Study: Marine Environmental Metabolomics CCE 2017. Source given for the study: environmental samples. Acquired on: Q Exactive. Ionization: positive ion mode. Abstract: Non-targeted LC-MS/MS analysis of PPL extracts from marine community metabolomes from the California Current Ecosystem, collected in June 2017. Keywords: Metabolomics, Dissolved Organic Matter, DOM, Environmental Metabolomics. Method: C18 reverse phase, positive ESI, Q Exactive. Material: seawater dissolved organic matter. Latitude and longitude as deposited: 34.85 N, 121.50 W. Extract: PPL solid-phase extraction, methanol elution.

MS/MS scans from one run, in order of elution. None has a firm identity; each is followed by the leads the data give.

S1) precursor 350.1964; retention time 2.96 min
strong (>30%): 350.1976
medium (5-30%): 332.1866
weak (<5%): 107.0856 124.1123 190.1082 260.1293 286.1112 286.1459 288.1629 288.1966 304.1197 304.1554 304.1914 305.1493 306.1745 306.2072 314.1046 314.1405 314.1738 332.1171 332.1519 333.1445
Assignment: Low-mass fragments fit 124.1123 C8H14N+, 107.0856 C8H11+.

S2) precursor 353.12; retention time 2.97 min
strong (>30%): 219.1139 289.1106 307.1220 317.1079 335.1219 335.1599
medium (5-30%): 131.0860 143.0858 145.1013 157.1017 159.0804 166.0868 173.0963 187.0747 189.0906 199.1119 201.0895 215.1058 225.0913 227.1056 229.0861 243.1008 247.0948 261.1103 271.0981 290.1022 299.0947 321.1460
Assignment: Reads as calcium adduct ion (CaC15H25N2O3S+). Estimated probability 0.66.

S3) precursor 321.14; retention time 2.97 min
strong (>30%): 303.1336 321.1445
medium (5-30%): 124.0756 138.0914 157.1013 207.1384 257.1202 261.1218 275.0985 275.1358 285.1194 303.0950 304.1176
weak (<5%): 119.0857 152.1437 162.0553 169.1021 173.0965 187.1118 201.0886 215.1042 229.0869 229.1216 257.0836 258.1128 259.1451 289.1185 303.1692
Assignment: Low-mass fragments fit 152.1437 C10H18N+, 138.0914 C8H12NO+, 119.0857 C9H11+.
